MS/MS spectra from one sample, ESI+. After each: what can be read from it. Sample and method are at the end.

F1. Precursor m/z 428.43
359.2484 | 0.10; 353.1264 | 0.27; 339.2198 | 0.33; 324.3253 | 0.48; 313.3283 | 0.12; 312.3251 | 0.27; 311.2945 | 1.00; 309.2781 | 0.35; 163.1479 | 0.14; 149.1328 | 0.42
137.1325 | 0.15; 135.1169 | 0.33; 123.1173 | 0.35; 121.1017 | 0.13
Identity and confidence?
By mass alone: 149.1328 C11H17+, 137.1325 C10H17+, 135.1169 C10H15+, 123.1173 C9H15+, 121.1017 C9H13+. Formula: undetermined. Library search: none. It comes off at 43.3 min.

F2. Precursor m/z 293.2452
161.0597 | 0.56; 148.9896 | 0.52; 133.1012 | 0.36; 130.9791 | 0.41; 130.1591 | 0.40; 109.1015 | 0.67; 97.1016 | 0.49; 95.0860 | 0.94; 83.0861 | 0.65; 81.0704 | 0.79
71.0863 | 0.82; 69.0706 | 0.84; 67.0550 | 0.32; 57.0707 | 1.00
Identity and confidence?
By mass alone: 130.1591 C8H20N+, 97.1016 C7H13+, 83.0861 C6H11+, 81.0704 C6H9+, 71.0863 C5H11+, 69.0706 C5H9+, 67.0550 C5H7+, 57.0707 C4H9+. Formula: undetermined. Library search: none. It comes off at 43.3 min.

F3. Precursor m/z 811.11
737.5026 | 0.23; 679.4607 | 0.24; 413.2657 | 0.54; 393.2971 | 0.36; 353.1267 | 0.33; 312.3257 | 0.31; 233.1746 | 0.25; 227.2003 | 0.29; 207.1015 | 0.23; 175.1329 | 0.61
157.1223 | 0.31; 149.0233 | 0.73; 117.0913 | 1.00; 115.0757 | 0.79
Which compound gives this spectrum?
By mass alone: 117.0913 C6H13O2+, 115.0757 C6H11O2+. Formula: undetermined. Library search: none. It comes off at 43.3 min.

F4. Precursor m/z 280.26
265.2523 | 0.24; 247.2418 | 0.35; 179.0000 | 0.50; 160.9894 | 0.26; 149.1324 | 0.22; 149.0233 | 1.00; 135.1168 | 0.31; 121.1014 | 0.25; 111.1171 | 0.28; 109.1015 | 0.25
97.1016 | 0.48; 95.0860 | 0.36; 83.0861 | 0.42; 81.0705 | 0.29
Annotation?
Formula: undetermined. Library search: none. It comes off at 43.3 min.

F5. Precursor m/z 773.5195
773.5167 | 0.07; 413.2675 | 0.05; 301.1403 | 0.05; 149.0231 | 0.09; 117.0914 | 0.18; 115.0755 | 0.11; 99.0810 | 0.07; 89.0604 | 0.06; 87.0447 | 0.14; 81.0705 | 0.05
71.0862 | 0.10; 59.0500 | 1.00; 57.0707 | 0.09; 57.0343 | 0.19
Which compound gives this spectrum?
By mass alone: 117.0914 C6H13O2+, 115.0755 C6H11O2+, 99.0810 C6H11O+, 89.0604 C4H9O2+, 87.0447 C4H7O2+, 71.0862 C5H11+, 59.0500 C3H7O+, 57.0707 C4H9+, 57.0343 C3H5O+. Formula: undetermined. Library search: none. It comes off at 43.3 min.

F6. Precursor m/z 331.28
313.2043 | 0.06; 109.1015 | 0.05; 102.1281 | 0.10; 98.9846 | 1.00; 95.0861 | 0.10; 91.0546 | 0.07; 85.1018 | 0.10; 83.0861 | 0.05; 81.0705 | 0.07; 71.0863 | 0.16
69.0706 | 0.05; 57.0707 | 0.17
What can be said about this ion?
By mass alone: 109.1015 C8H13+, 102.1281 C6H16N+, 95.0861 C7H11+, 91.0546 C7H7+, 85.1018 C6H13+, 83.0861 C6H11+, 81.0705 C6H9+, 71.0863 C5H11+, 69.0706 C5H9+, 57.0707 C4H9+. Formula: undetermined. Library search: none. It comes off at 43.3 min.

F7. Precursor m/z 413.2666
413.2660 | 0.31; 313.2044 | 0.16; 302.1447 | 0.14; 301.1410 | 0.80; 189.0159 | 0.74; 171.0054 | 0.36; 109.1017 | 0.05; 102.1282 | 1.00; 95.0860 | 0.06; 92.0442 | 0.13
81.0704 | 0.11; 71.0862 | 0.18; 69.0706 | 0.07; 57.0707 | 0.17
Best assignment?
By mass alone: 109.1017 C8H13+, 102.1282 C6H16N+, 95.0860 C7H11+, 81.0704 C6H9+, 71.0862 C5H11+, 69.0706 C5H9+, 57.0707 C4H9+. Formula: undetermined. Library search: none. It comes off at 43.4 min.

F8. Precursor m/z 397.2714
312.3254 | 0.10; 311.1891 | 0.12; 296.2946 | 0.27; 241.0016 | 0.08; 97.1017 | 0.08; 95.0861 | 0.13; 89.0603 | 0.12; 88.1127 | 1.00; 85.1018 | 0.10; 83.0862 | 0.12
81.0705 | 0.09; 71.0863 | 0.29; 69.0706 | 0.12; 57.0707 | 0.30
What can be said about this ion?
By mass alone: 97.1017 C7H13+, 95.0861 C7H11+, 89.0603 C4H9O2+, 88.1127 C5H14N+, 85.1018 C6H13+, 83.0862 C6H11+, 81.0705 C6H9+, 71.0863 C5H11+, 69.0706 C5H9+. Formula: undetermined. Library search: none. It comes off at 43.4 min.

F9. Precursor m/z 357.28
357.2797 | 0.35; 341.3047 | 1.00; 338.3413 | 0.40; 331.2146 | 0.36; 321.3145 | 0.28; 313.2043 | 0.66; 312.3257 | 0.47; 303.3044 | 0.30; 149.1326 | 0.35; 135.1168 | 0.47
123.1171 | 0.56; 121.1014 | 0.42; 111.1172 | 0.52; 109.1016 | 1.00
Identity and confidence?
By mass alone: 149.1326 C11H17+, 135.1168 C10H15+, 123.1171 C9H15+, 121.1014 C9H13+, 111.1172 C8H15+, 109.1016 C8H13+. Formula: undetermined. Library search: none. It comes off at 43.4 min.

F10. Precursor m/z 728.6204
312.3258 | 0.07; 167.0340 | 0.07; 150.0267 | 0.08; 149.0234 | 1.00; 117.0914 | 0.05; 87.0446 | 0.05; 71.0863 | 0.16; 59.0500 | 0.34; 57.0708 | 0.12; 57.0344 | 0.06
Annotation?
By mass alone: 117.0914 C6H13O2+, 87.0446 C4H7O2+, 71.0863 C5H11+, 59.0500 C3H7O+. Formula: undetermined. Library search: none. It comes off at 43.5 min.

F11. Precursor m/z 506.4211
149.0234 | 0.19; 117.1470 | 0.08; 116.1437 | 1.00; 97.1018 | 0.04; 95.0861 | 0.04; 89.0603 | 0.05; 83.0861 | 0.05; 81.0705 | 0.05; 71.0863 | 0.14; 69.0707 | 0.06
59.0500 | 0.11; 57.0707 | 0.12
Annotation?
By mass alone: 116.1437 C7H18N+, 89.0603 C4H9O2+, 83.0861 C6H11+, 71.0863 C5H11+, 69.0707 C5H9+, 59.0500 C3H7O+, 57.0707 C4H9+. Formula: undetermined. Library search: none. It comes off at 43.5 min.

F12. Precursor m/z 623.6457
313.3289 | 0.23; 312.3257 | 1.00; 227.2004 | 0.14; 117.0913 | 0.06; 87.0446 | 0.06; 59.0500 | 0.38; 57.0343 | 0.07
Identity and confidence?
Possibly a dimer of the ion at 312.3257. By mass alone: 117.0913 C6H13O2+, 87.0446 C4H7O2+, 59.0500 C3H7O+, 57.0343 C3H5O+. Formula: undetermined. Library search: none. It comes off at 43.5 min.

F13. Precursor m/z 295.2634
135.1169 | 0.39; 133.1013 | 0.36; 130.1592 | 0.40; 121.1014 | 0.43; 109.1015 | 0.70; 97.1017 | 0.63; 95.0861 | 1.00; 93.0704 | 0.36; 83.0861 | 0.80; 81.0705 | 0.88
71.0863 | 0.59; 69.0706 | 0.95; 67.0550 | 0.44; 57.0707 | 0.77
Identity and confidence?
By mass alone: 135.1169 C10H15+, 130.1592 C8H20N+, 121.1014 C9H13+, 109.1015 C8H13+, 97.1017 C7H13+, 95.0861 C7H11+, 93.0704 C7H9+, 83.0861 C6H11+, 81.0705 C6H9+, 71.0863 C5H11+, 69.0706 C5H9+, 67.0550 C5H7+, 57.0707 C4H9+. Formula: undetermined. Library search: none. It comes off at 43.5 min.

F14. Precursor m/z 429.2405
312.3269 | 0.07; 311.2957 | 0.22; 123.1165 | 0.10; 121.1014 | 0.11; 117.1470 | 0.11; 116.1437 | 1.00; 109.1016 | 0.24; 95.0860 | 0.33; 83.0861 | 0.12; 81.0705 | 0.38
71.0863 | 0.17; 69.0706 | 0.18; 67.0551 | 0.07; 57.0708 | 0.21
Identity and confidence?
By mass alone: 121.1014 C9H13+, 116.1437 C7H18N+, 109.1016 C8H13+, 95.0860 C7H11+, 83.0861 C6H11+, 81.0705 C6H9+, 71.0863 C5H11+, 69.0706 C5H9+, 67.0551 C5H7+. Formula: undetermined. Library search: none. It comes off at 43.6 min.

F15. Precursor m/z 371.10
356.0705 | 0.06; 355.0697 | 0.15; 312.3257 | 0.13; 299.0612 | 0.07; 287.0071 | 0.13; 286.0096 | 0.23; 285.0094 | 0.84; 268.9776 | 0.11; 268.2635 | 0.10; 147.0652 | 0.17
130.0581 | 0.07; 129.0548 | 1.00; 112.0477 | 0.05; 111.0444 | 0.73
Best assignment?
By mass alone: 129.0548 C6H9O3+, 111.0444 C6H7O2+. Formula: undetermined. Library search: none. It comes off at 43.6 min.

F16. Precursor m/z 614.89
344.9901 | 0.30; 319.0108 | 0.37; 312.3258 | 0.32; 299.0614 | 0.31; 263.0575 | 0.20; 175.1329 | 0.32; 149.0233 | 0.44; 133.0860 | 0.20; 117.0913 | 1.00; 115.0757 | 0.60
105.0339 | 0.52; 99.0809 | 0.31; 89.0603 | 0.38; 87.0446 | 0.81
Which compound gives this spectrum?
By mass alone: 117.0913 C6H13O2+, 115.0757 C6H11O2+, 99.0809 C6H11O+, 89.0603 C4H9O2+, 87.0446 C4H7O2+. Formula: undetermined. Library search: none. It comes off at 43.6 min.

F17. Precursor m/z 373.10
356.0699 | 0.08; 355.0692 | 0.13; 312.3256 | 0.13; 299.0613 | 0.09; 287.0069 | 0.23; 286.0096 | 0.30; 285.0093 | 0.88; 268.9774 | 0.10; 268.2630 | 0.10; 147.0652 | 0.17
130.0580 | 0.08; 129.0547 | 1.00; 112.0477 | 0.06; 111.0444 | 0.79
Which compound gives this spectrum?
Reads as magnesium adduct ion (MgC18H18N2O4Na+). It comes off at 43.6 min.

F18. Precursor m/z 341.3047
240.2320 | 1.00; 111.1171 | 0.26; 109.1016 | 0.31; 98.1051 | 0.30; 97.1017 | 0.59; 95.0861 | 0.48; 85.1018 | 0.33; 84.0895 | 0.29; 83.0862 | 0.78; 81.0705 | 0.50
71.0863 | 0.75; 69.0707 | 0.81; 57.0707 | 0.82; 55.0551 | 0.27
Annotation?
By mass alone: 111.1171 C8H15+, 109.1016 C8H13+, 97.1017 C7H13+, 95.0861 C7H11+, 85.1018 C6H13+, 83.0862 C6H11+, 81.0705 C6H9+, 71.0863 C5H11+, 69.0707 C5H9+. Formula: undetermined. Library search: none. It comes off at 43.6 min.

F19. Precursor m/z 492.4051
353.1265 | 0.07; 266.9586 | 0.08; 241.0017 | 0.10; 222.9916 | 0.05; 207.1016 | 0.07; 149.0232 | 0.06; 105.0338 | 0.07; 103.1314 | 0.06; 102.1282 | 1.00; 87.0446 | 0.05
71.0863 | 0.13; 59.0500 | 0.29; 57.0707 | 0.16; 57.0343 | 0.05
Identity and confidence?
By mass alone: 102.1282 C6H16N+, 87.0446 C4H7O2+, 71.0863 C5H11+, 59.0500 C3H7O+, 57.0707 C4H9+, 57.0343 C3H5O+. Formula: undetermined. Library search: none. It comes off at 43.7 min.

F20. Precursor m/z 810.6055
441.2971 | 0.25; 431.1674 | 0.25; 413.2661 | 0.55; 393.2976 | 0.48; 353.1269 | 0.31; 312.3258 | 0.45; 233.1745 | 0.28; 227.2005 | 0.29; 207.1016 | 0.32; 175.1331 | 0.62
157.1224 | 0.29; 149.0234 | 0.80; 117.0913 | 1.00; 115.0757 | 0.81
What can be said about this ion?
By mass alone: 117.0913 C6H13O2+, 115.0757 C6H11O2+. Formula: undetermined. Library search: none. It comes off at 43.7 min.

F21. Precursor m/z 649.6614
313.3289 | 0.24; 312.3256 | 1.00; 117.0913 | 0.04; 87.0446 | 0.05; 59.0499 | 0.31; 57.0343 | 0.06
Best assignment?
By mass alone: 87.0446 C4H7O2+, 59.0499 C3H7O+, 57.0343 C3H5O+. Formula: undetermined. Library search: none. It comes off at 43.7 min.

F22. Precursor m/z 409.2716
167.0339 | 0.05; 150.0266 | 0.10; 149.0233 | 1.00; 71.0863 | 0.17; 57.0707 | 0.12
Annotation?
By mass alone: 71.0863 C5H11+, 57.0707 C4H9+. Formula: undetermined. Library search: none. It comes off at 43.7 min.

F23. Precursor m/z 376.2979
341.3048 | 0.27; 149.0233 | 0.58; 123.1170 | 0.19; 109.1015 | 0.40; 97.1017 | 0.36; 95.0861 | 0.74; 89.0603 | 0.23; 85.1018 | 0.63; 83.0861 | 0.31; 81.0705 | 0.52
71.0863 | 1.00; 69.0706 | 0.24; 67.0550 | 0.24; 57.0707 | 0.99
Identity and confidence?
By mass alone: 123.1170 C9H15+, 109.1015 C8H13+, 97.1017 C7H13+, 95.0861 C7H11+, 89.0603 C4H9O2+, 85.1018 C6H13+, 83.0861 C6H11+, 81.0705 C6H9+, 71.0863 C5H11+, 69.0706 C5H9+, 67.0550 C5H7+, 57.0707 C4H9+. Formula: undetermined. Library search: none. It comes off at 43.7 min.

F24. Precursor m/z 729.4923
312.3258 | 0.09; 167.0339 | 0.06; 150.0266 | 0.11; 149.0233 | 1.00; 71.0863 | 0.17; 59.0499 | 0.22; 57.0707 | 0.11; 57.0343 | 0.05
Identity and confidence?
By mass alone: 71.0863 C5H11+, 59.0499 C3H7O+, 57.0707 C4H9+. Formula: undetermined. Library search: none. It comes off at 43.7 min.

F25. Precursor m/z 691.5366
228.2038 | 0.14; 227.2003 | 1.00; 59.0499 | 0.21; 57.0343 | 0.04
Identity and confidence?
By mass alone: 59.0499 C3H7O+. Formula: undetermined. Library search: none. It comes off at 43.7 min.

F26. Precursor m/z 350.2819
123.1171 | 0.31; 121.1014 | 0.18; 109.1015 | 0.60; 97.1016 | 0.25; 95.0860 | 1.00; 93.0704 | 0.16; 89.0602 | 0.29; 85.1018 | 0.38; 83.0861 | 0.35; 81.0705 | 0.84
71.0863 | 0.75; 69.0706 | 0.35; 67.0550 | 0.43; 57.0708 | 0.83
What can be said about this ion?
By mass alone: 123.1171 C9H15+, 121.1014 C9H13+, 109.1015 C8H13+, 97.1016 C7H13+, 95.0860 C7H11+, 93.0704 C7H9+, 89.0602 C4H9O2+, 85.1018 C6H13+, 83.0861 C6H11+, 81.0705 C6H9+, 71.0863 C5H11+, 69.0706 C5H9+, 67.0550 C5H7+. Formula: undetermined. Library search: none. It comes off at 43.7 min.

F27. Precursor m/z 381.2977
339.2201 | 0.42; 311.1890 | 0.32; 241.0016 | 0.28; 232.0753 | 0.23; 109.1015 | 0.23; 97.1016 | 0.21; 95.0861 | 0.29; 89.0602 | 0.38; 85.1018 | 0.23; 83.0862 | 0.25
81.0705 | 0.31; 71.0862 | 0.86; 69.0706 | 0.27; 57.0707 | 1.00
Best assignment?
By mass alone: 109.1015 C8H13+, 97.1016 C7H13+, 95.0861 C7H11+, 89.0602 C4H9O2+, 85.1018 C6H13+, 83.0862 C6H11+, 81.0705 C6H9+, 71.0862 C5H11+, 69.0706 C5H9+, 57.0707 C4H9+. Formula: undetermined. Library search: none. It comes off at 43.7 min.

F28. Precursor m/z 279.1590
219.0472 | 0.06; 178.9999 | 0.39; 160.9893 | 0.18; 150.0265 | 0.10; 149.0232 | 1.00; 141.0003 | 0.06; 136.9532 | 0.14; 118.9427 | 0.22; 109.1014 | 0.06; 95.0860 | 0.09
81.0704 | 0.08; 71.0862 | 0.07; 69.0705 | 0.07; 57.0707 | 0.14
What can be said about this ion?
By mass alone: 109.1014 C8H13+, 95.0860 C7H11+, 81.0704 C6H9+, 71.0862 C5H11+, 69.0705 C5H9+, 57.0707 C4H9+. Formula: undetermined. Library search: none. It comes off at 43.7 min.

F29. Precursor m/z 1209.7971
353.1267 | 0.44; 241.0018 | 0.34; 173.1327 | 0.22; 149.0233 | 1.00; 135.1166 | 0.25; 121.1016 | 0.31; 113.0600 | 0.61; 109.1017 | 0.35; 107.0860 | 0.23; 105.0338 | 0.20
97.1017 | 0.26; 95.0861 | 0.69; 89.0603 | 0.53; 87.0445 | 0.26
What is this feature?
By mass alone: 173.1327 C13H17+, 121.1016 C9H13+, 113.0600 C6H9O2+, 109.1017 C8H13+, 107.0860 C8H11+, 97.1017 C7H13+, 95.0861 C7H11+, 89.0603 C4H9O2+, 87.0445 C4H7O2+. Formula: undetermined. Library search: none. It comes off at 43.8 min.

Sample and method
Source: Theonella swinhoei
Acquired on: Q Exactive
Study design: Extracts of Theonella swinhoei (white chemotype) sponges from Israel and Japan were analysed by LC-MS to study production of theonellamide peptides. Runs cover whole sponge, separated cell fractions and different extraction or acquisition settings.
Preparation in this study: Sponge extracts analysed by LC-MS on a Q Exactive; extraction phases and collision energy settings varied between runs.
Dataset: Theonella swinhoei (white chemotype)
